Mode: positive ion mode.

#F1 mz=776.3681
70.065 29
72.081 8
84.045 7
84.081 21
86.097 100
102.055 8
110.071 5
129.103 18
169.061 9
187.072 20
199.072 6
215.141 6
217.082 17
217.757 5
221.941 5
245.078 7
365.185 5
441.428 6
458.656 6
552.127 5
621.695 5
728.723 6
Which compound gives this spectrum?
By mass alone: 169.061 C7H9N2O3+, 129.103 C6H13N2O+, 102.055 C4H8NO2+, 86.097 C5H12N+, 84.081 C5H10N+, 84.045 C4H6NO+, 72.081 C4H10N+, 70.065 C4H8N+. Often a marker: 86.097 (leucine or isoleucine immonium), 84.081 (lysine or pipecolate immonium), 70.065 (proline immonium); isomers are possible. It comes off at 176 s.

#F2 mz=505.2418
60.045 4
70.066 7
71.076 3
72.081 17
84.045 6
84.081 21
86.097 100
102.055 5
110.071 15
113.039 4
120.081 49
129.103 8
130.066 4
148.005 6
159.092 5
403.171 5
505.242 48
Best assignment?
By mass alone: 159.092 C10H11N2+, 129.103 C6H13N2O+, 120.081 C8H10N+, 110.071 C5H8N3+, 86.097 C5H12N+, 84.081 C5H10N+, 84.045 C4H6NO+, 72.081 C4H10N+, 70.066 C4H8N+. Often a marker: 120.081 (phenylalanine immonium), 86.097 (leucine or isoleucine immonium), 84.081 (lysine or pipecolate immonium); isomers are possible. It comes off at 237 s.

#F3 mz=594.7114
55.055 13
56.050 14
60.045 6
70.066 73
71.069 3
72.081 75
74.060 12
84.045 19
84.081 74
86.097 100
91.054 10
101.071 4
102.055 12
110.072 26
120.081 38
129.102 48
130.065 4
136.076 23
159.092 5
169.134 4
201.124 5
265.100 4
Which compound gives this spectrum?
By mass alone: 159.092 C10H11N2+, 136.076 C8H10NO+, 129.102 C6H13N2O+, 120.081 C8H10N+, 110.072 C5H8N3+, 102.055 C4H8NO2+, 91.054 C7H7+, 86.097 C5H12N+, 84.081 C5H10N+, 84.045 C4H6NO+, 74.060 C3H8NO+, 72.081 C4H10N+, 70.066 C4H8N+, 60.045 C2H6NO+, 56.050 C3H6N+, 55.055 C4H7+. Often a marker: 136.076 (tyrosine immonium), 120.081 (phenylalanine immonium), 110.072 (histidine immonium); isomers are possible. It comes off at 219 s.

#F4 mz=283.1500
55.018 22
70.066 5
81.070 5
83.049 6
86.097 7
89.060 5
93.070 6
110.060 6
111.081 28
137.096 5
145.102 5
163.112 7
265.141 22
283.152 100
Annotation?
By mass alone: 145.102 C11H13+, 111.081 C7H11O+, 89.060 C4H9O2+, 86.097 C5H12N+, 83.049 C5H7O+, 81.070 C6H9+, 70.066 C4H8N+, 55.018 C3H3O+. Often a marker: 89.060 (polyethylene glycol unit), 86.097 (leucine or isoleucine immonium), 70.066 (proline immonium); isomers are possible. It comes off at 219 s.

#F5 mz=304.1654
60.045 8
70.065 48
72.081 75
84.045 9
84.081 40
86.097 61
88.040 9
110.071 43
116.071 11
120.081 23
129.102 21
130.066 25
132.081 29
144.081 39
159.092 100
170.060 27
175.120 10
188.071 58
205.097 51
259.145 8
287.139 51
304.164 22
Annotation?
Likely Val-trp, CC(C)C(N)C(=O)NC(Cc1c[nH]c2ccccc12)C(=O)O or a close isomer (C16H21N3O3, [M+H]+). Likely class: Carboxylic acids and derivatives. Estimated probability 0.74. It comes off at 136 s.
Assigned peaks: 304.164: precursor | 287.139: C16H19N2O3+ | 259.145: C15H19N2O2+ | 205.097: C11H13N2O2+ | 188.071: C11H10NO2+ | 170.060: C11H8NO+ | 159.092: C10H11N2+ | 144.081: C10H10N+ | 132.081: C9H10N+ | 130.066: C9H8N+ | 129.102: C6H13N2O+ | 120.081: C8H10N+ | 116.071: C5H10NO2+ | 110.071: C5H8N3+ | 88.040: C3H6NO2+ | 86.097: C5H12N+ | 84.081: C5H10N+ | 84.045: C4H6NO+ | 72.081: C4H10N+ | 70.065: C4H8N+ | 60.045: C2H6NO+
Possible structures for C16H21N3O3 [M+H]+ (probability): Val-trp, CC(C)C(N)C(=O)NC(Cc1c[nH]c2ccccc12)C(=O)O 0.74 | tryptophylvaline, CC(C)C(NC(=O)C(N)Cc1c[nH]c2ccccc12)C(=O)O 0.04 | 2-(2-aminopentanoylamino)-3-(1H-indol-3-yl)propanoic acid, CCCC(N)C(=O)NC(Cc1c[nH]c2ccccc12)C(=O)O 0.03 | not listed 0.19

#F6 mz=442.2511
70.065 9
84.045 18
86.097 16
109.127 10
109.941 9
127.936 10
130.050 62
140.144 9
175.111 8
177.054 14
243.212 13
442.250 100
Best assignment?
By mass alone: 140.144 C9H18N+, 130.050 C5H8NO3+, 86.097 C5H12N+, 84.045 C4H6NO+, 70.065 C4H8N+. Often a marker: 86.097 (leucine or isoleucine immonium), 84.045 (glutamate or glutamine fragment); isomers are possible. It comes off at 240 s.

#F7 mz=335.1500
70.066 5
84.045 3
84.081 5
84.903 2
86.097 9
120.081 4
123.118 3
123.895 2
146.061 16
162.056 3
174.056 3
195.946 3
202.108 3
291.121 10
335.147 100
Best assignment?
By mass alone: 120.081 C8H10N+, 86.097 C5H12N+, 84.081 C5H10N+, 84.045 C4H6NO+, 70.066 C4H8N+. Often a marker: 120.081 (phenylalanine immonium), 86.097 (leucine or isoleucine immonium), 84.081 (lysine or pipecolate immonium); isomers are possible. It comes off at 193 s.

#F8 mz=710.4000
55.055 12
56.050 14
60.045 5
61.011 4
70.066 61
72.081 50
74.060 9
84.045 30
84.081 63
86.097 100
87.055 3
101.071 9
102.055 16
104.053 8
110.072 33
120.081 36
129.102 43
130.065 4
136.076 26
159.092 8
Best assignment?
Formula candidates: C37H57N3NaO9+ 0.45. By mass alone: 159.092 C10H11N2+, 136.076 C8H10NO+, 129.102 C6H13N2O+, 120.081 C8H10N+, 110.072 C5H8N3+, 102.055 C4H8NO2+, 101.071 C4H9N2O+, 86.097 C5H12N+, 84.081 C5H10N+, 84.045 C4H6NO+, 74.060 C3H8NO+, 72.081 C4H10N+, 70.066 C4H8N+, 56.050 C3H6N+, 55.055 C4H7+. Often a marker: 136.076 (tyrosine immonium), 120.081 (phenylalanine immonium), 110.072 (histidine immonium); isomers are possible. It comes off at 258 s.

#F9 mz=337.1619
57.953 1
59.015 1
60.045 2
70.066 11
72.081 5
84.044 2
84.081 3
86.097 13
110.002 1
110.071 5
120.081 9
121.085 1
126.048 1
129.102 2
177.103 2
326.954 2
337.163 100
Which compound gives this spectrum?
Formula candidates: C14H21N6O4+ 0.41. By mass alone: 120.081 C8H10N+, 110.071 C5H8N3+, 86.097 C5H12N+, 84.081 C5H10N+, 84.044 C4H6NO+, 72.081 C4H10N+, 70.066 C4H8N+, 60.045 C2H6NO+. Often a marker: 120.081 (phenylalanine immonium), 110.071 (histidine immonium), 86.097 (leucine or isoleucine immonium); isomers are possible. It comes off at 176 s.

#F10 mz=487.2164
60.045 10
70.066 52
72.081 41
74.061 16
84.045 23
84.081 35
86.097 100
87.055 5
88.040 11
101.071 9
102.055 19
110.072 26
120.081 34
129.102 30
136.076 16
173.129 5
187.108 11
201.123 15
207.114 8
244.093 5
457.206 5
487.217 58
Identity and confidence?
Best ion formula, uncertain: C22H32N4NaO7+. This ion alone may not settle the call. Estimated probability 0.65. It comes off at 162 s.
Assigned peaks: 487.217: precursor | 457.206: C21H30N4NaO6+ | 244.093: C9H14N3O5+ | 207.114: C11H15N2O2+ | 201.123: C9H17N2O3+ | 187.108: C8H15N2O3+ | 173.129: C8H17N2O2+ | 136.076: C8H10NO+ | 129.102: C6H13N2O+ | 120.081: C8H10N+ | 110.072: C5H8N3+ | 102.055: C4H8NO2+ | 101.071: C4H9N2O+ | 88.040: C3H6NO2+ | 87.055: C3H7N2O+ | 86.097: C5H12N+ | 84.081: C5H10N+ | 84.045: C4H6NO+ | 74.061: C3H8NO+ | 72.081: C4H10N+ | 70.066: C4H8N+ | 60.045: C2H6NO+

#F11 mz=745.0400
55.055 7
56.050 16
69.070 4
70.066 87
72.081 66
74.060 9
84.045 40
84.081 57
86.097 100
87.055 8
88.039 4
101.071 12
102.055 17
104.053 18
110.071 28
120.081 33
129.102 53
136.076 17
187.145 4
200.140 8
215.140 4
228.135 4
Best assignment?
By mass alone: 136.076 C8H10NO+, 129.102 C6H13N2O+, 120.081 C8H10N+, 110.071 C5H8N3+, 102.055 C4H8NO2+, 101.071 C4H9N2O+, 87.055 C3H7N2O+, 86.097 C5H12N+, 84.081 C5H10N+, 84.045 C4H6NO+, 74.060 C3H8NO+, 72.081 C4H10N+, 70.066 C4H8N+, 56.050 C3H6N+, 55.055 C4H7+. Often a marker: 136.076 (tyrosine immonium), 120.081 (phenylalanine immonium), 110.071 (histidine immonium); isomers are possible. It comes off at 242 s.

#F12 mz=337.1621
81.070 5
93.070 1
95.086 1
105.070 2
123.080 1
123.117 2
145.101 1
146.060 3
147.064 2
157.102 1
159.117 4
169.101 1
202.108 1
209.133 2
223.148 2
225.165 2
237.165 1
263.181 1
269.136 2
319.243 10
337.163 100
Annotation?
By mass alone: 169.101 C13H13+, 159.117 C12H15+, 157.102 C12H13+, 145.101 C11H13+, 123.117 C9H15+, 105.070 C8H9+, 95.086 C7H11+, 93.070 C7H9+, 81.070 C6H9+. It comes off at 230 s.

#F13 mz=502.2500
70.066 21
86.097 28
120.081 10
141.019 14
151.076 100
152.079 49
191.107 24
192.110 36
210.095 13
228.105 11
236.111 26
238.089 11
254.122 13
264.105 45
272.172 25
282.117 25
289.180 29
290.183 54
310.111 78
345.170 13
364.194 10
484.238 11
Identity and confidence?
By mass alone: 151.076 C9H11O2+, 141.019 C6H5O4+, 120.081 C8H10N+, 86.097 C5H12N+, 70.066 C4H8N+. Often a marker: 86.097 (leucine or isoleucine immonium), 70.066 (proline immonium); isomers are possible. It comes off at 254 s.

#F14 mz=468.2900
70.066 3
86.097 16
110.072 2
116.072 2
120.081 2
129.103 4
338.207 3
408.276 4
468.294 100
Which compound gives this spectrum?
By mass alone: 120.081 C8H10N+, 110.072 C5H8N3+, 86.097 C5H12N+, 70.066 C4H8N+. Often a marker: 120.081 (phenylalanine immonium), 110.072 (histidine immonium), 86.097 (leucine or isoleucine immonium); isomers are possible. It comes off at 241 s.

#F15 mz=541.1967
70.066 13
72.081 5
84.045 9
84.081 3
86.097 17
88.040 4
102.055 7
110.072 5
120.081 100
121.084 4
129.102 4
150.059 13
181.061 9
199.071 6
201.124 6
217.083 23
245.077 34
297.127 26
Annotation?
Likely formula C23H32N4O9S ([M+H]+, ion C23H33N4O9S+). Estimated probability 0.76. It comes off at 159 s.
Assigned peaks: 297.127: C14H21N2O3S+ | 245.077: C9H13N2O6+ | 217.083: C8H13N2O5+ | 201.124: C9H17N2O3+ | 199.071: C8H11N2O4+ | 181.061: C8H9N2O3+ | 150.059: C5H12NO2S+ | 120.081: C8H10N+ | 110.072: C5H8N3+ | 102.055: C4H8NO2+ | 86.097: C5H12N+ | 84.045: C4H6NO+ | 72.081: C4H10N+ | 70.066: C4H8N+
Possible structures for C23H32N4O9S [M+H]+ (probability): CSCCC(NC(=O)C(Cc1ccccc1)NC(=O)C(CC(=O)O)NC(=O)C(N)CCC(=O)O)C(=O)O (in silico) 0.06 | CSCCC(NC(=O)C(Cc1ccccc1)NC(=O)C(CCC(=O)O)NC(=O)C(N)CC(=O)O)C(=O)O (in silico) 0.04 | not listed 0.90

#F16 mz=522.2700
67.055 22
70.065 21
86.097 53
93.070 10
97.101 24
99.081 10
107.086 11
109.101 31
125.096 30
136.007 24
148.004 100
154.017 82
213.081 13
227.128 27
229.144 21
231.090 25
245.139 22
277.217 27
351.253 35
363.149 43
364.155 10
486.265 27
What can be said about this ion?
By mass alone: 125.096 C8H13O+, 109.101 C8H13+, 107.086 C8H11+, 99.081 C6H11O+, 97.101 C7H13+, 93.070 C7H9+, 86.097 C5H12N+, 70.065 C4H8N+, 67.055 C5H7+. Often a marker: 86.097 (leucine or isoleucine immonium), 70.065 (proline immonium); isomers are possible. It comes off at 253 s.

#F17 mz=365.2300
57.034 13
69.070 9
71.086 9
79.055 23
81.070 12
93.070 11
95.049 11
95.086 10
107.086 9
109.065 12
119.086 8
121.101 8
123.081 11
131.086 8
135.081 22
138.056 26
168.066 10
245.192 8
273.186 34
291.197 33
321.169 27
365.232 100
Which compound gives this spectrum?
Best ion formula, uncertain: C19H34NaO5+. This ion alone may not settle the call. Estimated probability 0.84. It comes off at 257 s.
Assigned peaks: 365.232: precursor | 321.169: C16H26NaO5+ | 291.197: C18H27O3+ | 273.186: C18H25O2+ | 135.081: C9H11O+ | 131.086: C10H11+ | 123.081: C8H11O+ | 121.101: C9H13+ | 119.086: C9H11+ | 109.065: C7H9O+ | 107.086: C8H11+ | 95.086: C7H11+ | 95.049: C6H7O+ | 93.070: C7H9+ | 81.070: C6H9+ | 79.055: C6H7+ | 71.086: C5H11+ | 69.070: C5H9+ | 57.034: C3H5O+

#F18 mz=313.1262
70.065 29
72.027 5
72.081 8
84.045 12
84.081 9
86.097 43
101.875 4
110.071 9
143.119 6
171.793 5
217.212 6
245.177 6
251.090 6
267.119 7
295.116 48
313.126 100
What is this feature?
Formula candidates: C11H17N6O5+ 0.75. The first would be C11H16N6O5 as [M+H]+. Assuming C11H17N6O5+: main product ions: 295.116 C11H15N6O4+, 251.090 C9H11N6O3+, 110.071 C5H8N3+, 86.097 C5H12N+, 84.081 C5H10N+, 84.045 C4H6NO+, 72.081 C4H10N+, 70.065 C4H8N+. Losses from the precursor: H2O to 295.116. It comes off at 124 s.

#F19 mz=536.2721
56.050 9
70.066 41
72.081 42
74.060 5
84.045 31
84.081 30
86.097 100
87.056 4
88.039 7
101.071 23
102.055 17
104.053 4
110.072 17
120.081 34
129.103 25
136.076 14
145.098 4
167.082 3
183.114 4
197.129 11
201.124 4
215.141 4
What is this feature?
Best ion formula, uncertain: C25H38N5O8+. A better scan would help confirm this. Estimated probability 0.89. It comes off at 180 s.
Assigned peaks: 197.129: C10H17N2O2+ | 183.114: C9H15N2O2+ | 145.098: C6H13N2O2+ | 136.076: C8H10NO+ | 129.103: C6H13N2O+ | 120.081: C8H10N+ | 110.072: C5H8N3+ | 102.055: C4H8NO2+ | 101.071: C4H9N2O+ | 88.039: C3H6NO2+ | 87.056: C3H7N2O+ | 86.097: C5H12N+ | 84.081: C5H10N+ | 84.045: C4H6NO+ | 74.060: C3H8NO+ | 72.081: C4H10N+ | 70.066: C4H8N+ | 56.050: C3H6N+

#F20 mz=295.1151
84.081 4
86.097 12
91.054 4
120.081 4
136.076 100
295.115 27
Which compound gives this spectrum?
By mass alone: 136.076 C8H10NO+, 86.097 C5H12N+. Often a marker: 136.076 (tyrosine immonium); isomers are possible. It comes off at 113 s.

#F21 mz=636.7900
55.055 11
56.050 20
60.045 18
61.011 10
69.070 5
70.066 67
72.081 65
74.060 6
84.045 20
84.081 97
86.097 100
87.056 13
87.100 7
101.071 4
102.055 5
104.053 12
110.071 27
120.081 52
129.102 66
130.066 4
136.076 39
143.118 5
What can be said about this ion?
By mass alone: 136.076 C8H10NO+, 129.102 C6H13N2O+, 120.081 C8H10N+, 110.071 C5H8N3+, 102.055 C4H8NO2+, 87.056 C3H7N2O+, 86.097 C5H12N+, 84.081 C5H10N+, 84.045 C4H6NO+, 74.060 C3H8NO+, 72.081 C4H10N+, 70.066 C4H8N+, 60.045 C2H6NO+, 56.050 C3H6N+, 55.055 C4H7+. Often a marker: 136.076 (tyrosine immonium), 120.081 (phenylalanine immonium), 110.071 (histidine immonium); isomers are possible. It comes off at 269 s.

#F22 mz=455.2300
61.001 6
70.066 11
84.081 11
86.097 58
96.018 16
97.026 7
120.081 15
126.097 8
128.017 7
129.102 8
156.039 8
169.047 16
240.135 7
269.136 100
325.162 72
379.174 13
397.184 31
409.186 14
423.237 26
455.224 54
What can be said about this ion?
By mass alone: 120.081 C8H10N+, 86.097 C5H12N+, 84.081 C5H10N+, 70.066 C4H8N+. Often a marker: 120.081 (phenylalanine immonium), 86.097 (leucine or isoleucine immonium); isomers are possible. It comes off at 234 s.

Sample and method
Species: Mus musculus
Mass spectrometer: Q Exactive
Study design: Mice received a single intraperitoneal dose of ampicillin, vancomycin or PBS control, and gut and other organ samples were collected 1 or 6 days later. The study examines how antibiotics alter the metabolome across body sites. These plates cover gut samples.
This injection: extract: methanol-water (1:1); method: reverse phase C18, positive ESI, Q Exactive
Study: ABX 3D Mouse Plates 1-16
